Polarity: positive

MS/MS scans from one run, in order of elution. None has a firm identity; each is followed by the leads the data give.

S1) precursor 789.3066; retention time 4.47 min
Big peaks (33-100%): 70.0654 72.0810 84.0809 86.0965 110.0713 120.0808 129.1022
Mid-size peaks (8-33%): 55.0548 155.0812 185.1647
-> By mass alone: 155.0812 C7H11N2O2+, 129.1022 C6H13N2O+, 120.0808 C8H10N+, 110.0713 C5H8N3+, 86.0965 C5H12N+, 84.0809 C5H10N+, 72.0810 C4H10N+, 70.0654 C4H8N+, 55.0548 C4H7+. Possible markers: 120.0808 (phenylalanine immonium), 110.0713 (histidine immonium), 84.0809 (lysine or pipecolate immonium).

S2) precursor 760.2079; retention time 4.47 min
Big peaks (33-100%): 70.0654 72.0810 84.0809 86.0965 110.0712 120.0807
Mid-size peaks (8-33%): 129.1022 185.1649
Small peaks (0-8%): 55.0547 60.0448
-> By mass alone: 129.1022 C6H13N2O+, 120.0807 C8H10N+, 110.0712 C5H8N3+, 86.0965 C5H12N+, 84.0809 C5H10N+, 72.0810 C4H10N+, 70.0654 C4H8N+, 60.0448 C2H6NO+, 55.0547 C4H7+. Possible markers: 120.0807 (phenylalanine immonium), 110.0712 (histidine immonium), 86.0965 (leucine or isoleucine immonium).

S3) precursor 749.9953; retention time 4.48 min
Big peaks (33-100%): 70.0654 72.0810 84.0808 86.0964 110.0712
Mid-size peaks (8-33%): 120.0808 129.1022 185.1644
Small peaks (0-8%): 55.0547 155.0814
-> By mass alone: 155.0814 C7H11N2O2+, 129.1022 C6H13N2O+, 120.0808 C8H10N+, 110.0712 C5H8N3+, 86.0964 C5H12N+, 84.0808 C5H10N+, 72.0810 C4H10N+, 70.0654 C4H8N+, 55.0547 C4H7+. Possible markers: 120.0808 (phenylalanine immonium), 110.0712 (histidine immonium), 86.0964 (leucine or isoleucine immonium).

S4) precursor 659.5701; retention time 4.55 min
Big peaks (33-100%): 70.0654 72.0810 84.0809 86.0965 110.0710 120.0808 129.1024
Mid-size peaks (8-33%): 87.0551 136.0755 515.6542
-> By mass alone: 136.0755 C8H10NO+, 129.1024 C6H13N2O+, 120.0808 C8H10N+, 110.0710 C5H8N3+, 87.0551 C3H7N2O+, 86.0965 C5H12N+, 84.0809 C5H10N+, 72.0810 C4H10N+, 70.0654 C4H8N+. Possible markers: 120.0808 (phenylalanine immonium), 110.0710 (histidine immonium), 86.0965 (leucine or isoleucine immonium).

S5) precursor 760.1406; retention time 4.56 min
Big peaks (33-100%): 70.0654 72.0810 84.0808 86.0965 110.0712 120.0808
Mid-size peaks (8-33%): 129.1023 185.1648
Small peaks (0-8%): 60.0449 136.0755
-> By mass alone: 136.0755 C8H10NO+, 129.1023 C6H13N2O+, 120.0808 C8H10N+, 110.0712 C5H8N3+, 86.0965 C5H12N+, 84.0808 C5H10N+, 72.0810 C4H10N+, 70.0654 C4H8N+, 60.0449 C2H6NO+. Possible markers: 120.0808 (phenylalanine immonium), 110.0712 (histidine immonium), 84.0808 (lysine or pipecolate immonium).

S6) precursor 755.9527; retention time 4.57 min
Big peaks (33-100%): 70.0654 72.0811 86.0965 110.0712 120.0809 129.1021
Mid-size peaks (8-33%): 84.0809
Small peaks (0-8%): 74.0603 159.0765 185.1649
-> By mass alone: 129.1021 C6H13N2O+, 120.0809 C8H10N+, 110.0712 C5H8N3+, 86.0965 C5H12N+, 84.0809 C5H10N+, 74.0603 C3H8NO+, 72.0811 C4H10N+, 70.0654 C4H8N+. Possible markers: 120.0809 (phenylalanine immonium), 110.0712 (histidine immonium), 86.0965 (leucine or isoleucine immonium).

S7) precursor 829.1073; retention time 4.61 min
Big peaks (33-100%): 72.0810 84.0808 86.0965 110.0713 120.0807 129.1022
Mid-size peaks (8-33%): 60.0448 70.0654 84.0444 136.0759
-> By mass alone: 136.0759 C8H10NO+, 129.1022 C6H13N2O+, 120.0807 C8H10N+, 110.0713 C5H8N3+, 86.0965 C5H12N+, 84.0808 C5H10N+, 84.0444 C4H6NO+, 72.0810 C4H10N+, 70.0654 C4H8N+, 60.0448 C2H6NO+. Possible markers: 136.0759 (tyrosine immonium), 120.0807 (phenylalanine immonium), 110.0713 (histidine immonium).

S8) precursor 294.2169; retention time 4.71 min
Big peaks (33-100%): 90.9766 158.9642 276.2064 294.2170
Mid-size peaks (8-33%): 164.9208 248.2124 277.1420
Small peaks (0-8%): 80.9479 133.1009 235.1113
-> Neutral losses: H2O to 276.2064, CH2O2 to 248.2124.

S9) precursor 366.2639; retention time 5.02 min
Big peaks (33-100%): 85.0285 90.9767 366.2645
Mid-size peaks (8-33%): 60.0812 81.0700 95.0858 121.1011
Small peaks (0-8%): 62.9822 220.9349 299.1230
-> A weak lead: CAR 14:3, C21H35NO4, [M+H]+.
Annotated peaks: 60.0812 C3H10N+; 81.0700 C6H9+; 85.0285 C4H5O2+; 95.0858 C7H11+; 121.1011 C9H13+; 366.2645 C21H36NO4+ precursor

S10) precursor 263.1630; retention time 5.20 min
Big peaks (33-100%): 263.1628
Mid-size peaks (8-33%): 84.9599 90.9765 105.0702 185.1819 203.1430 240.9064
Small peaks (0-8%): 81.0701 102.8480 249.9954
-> Composition C16H23O3+; not identified further. This scan alone may not settle the call.

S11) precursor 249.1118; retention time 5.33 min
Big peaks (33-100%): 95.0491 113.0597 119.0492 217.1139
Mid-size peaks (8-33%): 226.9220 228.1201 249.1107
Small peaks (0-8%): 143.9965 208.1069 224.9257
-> Composition C14H17O4+; not identified further. This ion alone may not settle the call.
Annotated peaks: 95.0491 C6H7O+ (loss of C8H10O3); 113.0597 C6H9O2+ (loss of C8H8O2); 119.0492 C8H7O+ (loss of C6H10O3); 249.1107 C14H17O4+ precursor

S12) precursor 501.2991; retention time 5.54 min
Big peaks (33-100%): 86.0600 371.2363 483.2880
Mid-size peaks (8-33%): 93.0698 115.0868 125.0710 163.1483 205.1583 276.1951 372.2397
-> Best ion formula, uncertain: C25H45N2O6S+.
Annotated peaks: 86.0600 C4H8NO+; 93.0698 C7H9+; 115.0868 C5H11N2O+; 125.0710 C6H9N2O+; 163.1483 C12H19+; 205.1583 C14H21O+; 276.1951 C17H26NO2+; 371.2363 C19H35N2O3S+ (loss of C6H10O3); 483.2880 C25H43N2O5S+ (loss of H2O)
Chance of each structure for C25H44N2O6S [M+H]+: CCCCCC=CCC=CCC(O)CC(=O)SCCNC(=O)CCNC(=O)C(O)C(C)(C)CO (in silico), p=11%; other, p=89%

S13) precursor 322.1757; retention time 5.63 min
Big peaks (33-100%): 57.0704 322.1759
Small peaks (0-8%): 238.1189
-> Likely formula C16H23N3O4 ([M+H]+, ion C16H24N3O4+).
Annotated peaks: 57.0704 C4H9+; 238.1189 C11H16N3O3+ (loss of C5H8O); 322.1759 C16H24N3O4+ precursor

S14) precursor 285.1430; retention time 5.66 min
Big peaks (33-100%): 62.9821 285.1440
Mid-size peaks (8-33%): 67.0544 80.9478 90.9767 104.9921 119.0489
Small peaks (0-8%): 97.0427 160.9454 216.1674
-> By mass alone: 67.0544 C5H7+.

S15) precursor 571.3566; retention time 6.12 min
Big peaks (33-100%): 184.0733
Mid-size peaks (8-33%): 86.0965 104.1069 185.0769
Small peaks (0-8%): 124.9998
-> Likely the lipid LPC 22:5 (C30H52NO7P, [M+H]+). What was isolated is the M+1 isotope of that ion.

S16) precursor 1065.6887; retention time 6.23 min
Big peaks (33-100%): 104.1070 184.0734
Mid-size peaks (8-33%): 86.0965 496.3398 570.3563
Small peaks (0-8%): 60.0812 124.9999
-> Likely the lipid LPC 18:1 (C26H52NO7P, [2M+Na]+). This ion alone may not settle the call.
Annotated peaks: 60.0812 C3H10N+; 86.0965 C5H12N+; 104.1070 C5H14NO+

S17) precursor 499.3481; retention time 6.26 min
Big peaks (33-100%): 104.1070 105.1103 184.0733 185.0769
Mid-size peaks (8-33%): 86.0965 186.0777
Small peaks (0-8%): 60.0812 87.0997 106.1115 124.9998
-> By mass alone: 104.1070 C5H14NO+, 86.0965 C5H12N+, 60.0812 C3H10N+. Possible markers: 104.1070 (choline).

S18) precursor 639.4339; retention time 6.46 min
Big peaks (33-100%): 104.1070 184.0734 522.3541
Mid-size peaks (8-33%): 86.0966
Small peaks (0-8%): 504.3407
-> A weak lead: PC 23:1;O, C31H60NO9P, [M+NH4]+.
Annotated peaks: 86.0966 C5H12N+; 104.1070 C5H14NO+; 184.0734 C5H15NO4P+; 522.3541 C26H53NO7P+ (loss of C5H11NO2)

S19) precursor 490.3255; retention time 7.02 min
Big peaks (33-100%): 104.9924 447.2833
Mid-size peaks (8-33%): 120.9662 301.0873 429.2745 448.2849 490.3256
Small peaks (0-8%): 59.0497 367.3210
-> Likely the lipid LPE O-18:0 (C23H50NO6P, [M+Na]+).
Annotated peaks: 59.0497 C3H7O+; 429.2745 C21H43NaO5P+ (loss of C2H7NO); 447.2833 C21H45NaO6P+ (loss of C2H5N); 490.3256 C23H50NNaO6P+ precursor

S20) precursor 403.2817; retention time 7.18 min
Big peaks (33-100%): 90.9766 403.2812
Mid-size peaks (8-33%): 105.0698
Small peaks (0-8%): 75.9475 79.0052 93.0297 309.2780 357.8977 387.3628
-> Composition C23H40NaO4+; not identified further. This ion alone may not settle the call.

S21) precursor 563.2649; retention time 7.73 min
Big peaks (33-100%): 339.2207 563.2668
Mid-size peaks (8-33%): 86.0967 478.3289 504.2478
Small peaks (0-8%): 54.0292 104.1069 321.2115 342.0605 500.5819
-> By mass alone: 104.1069 C5H14NO+, 86.0967 C5H12N+. Possible markers: 86.0967 (leucine or isoleucine immonium).

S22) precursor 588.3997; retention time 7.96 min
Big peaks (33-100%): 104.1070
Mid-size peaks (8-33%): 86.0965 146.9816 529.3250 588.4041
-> A weak lead: LPC 21:0, C29H60NO7P, [M+Na]+.
Annotated peaks: 86.0965 C5H12N+; 104.1070 C5H14NO+; 146.9816 C2H5NaO4P+; 529.3250 C26H51NaO7P+ (loss of C3H9N); 588.4041 C29H60NNaO7P+ precursor

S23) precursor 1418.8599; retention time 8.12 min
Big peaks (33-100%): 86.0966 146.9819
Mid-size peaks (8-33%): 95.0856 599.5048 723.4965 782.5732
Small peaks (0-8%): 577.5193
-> By mass alone: 95.0856 C7H11+, 86.0966 C5H12N+. Possible markers: 86.0966 (leucine or isoleucine immonium).

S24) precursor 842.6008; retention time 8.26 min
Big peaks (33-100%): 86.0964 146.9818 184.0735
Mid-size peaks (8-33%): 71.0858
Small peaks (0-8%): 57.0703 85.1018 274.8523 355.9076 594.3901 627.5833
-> By mass alone: 86.0964 C5H12N+, 85.1018 C6H13+, 71.0858 C5H11+, 57.0703 C4H9+.

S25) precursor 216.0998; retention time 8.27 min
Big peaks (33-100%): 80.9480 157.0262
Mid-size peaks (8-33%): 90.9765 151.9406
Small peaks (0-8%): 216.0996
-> Composition C11H15NNaO2+; not identified further. This ion alone may not settle the call. Some main peaks are unassigned, so the spectrum may be mixed.

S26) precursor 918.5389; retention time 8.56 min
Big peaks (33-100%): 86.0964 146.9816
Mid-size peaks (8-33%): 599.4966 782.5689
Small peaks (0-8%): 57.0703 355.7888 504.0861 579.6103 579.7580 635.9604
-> By mass alone: 86.0964 C5H12N+, 57.0703 C4H9+. Possible markers: 86.0964 (leucine or isoleucine immonium).

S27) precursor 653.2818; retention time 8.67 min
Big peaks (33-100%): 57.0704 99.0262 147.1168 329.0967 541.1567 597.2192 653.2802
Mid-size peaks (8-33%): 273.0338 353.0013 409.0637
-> Neutral losses: C4H8 to 597.2192. By mass alone: 147.1168 C11H15+, 57.0704 C4H9+.

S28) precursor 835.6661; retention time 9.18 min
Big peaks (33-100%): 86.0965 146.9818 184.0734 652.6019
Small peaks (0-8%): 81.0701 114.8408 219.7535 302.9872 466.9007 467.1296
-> Best ion formula, uncertain: C47H93N2NaO6P+.
Annotated peaks: 81.0701 C6H9+; 86.0965 C5H12N+; 146.9818 C2H5NaO4P+
